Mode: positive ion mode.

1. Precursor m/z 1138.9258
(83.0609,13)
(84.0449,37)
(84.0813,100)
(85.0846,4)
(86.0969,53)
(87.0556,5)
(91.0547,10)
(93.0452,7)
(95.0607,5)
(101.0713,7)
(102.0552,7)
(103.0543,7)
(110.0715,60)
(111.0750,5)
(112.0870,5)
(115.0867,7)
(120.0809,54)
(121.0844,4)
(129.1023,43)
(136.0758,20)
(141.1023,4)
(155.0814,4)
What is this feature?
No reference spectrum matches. No confident formula. Fragments with one fitting formula: 120.0809 C8H10N+, 115.0867 C5H11N2O+, 110.0715 C5H8N3+, 103.0543 C8H7+, 102.0552 C4H8NO2+, 101.0713 C4H9N2O+, 95.0607 C5H7N2+, 93.0452 C5H5N2+, 91.0547 C7H7+, 86.0969 C5H12N+, 84.0813 C5H10N+, 84.0449 C4H6NO+, 83.0609 C4H7N2+. Retention time: 6.1 min.

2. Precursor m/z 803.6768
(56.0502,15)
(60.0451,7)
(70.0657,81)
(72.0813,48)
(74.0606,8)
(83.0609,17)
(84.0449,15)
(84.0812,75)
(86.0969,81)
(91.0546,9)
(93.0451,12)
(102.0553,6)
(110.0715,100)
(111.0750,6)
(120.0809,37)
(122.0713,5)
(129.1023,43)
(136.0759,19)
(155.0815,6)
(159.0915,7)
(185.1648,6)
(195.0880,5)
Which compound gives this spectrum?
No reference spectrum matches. No confident formula. Fragments with one fitting formula: 159.0915 C10H11N2+, 122.0713 C6H8N3+, 120.0809 C8H10N+, 110.0715 C5H8N3+, 102.0553 C4H8NO2+, 93.0451 C5H5N2+, 91.0546 C7H7+, 86.0969 C5H12N+, 84.0812 C5H10N+, 84.0449 C4H6NO+, 83.0609 C4H7N2+, 74.0606 C3H8NO+, 72.0813 C4H10N+, 70.0657 C4H8N+, 60.0451 C2H6NO+, 56.0502 C3H6N+. Retention time: 6.1 min.

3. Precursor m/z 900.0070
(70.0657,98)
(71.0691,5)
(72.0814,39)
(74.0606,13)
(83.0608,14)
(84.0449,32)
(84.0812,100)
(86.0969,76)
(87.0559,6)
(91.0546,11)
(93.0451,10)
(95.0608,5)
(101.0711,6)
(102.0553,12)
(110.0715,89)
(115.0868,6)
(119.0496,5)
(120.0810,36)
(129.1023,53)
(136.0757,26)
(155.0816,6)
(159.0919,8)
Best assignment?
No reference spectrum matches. No confident formula. Fragments with one fitting formula: 159.0919 C10H11N2+, 120.0810 C8H10N+, 115.0868 C5H11N2O+, 110.0715 C5H8N3+, 102.0553 C4H8NO2+, 101.0711 C4H9N2O+, 95.0608 C5H7N2+, 93.0451 C5H5N2+, 91.0546 C7H7+, 87.0559 C3H7N2O+, 86.0969 C5H12N+, 84.0812 C5H10N+, 84.0449 C4H6NO+, 83.0608 C4H7N2+, 74.0606 C3H8NO+, 72.0814 C4H10N+, 70.0657 C4H8N+. Retention time: 6.1 min.

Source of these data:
Organism or sample type: Golden Syrian hamster
Acquired on: Q Exactive Plus
This injection: treatment: no antibiotics; health: infected with Leishmania donovani; material: spleen; method: C8 column, positive mode, Q Exactive Plus
Title: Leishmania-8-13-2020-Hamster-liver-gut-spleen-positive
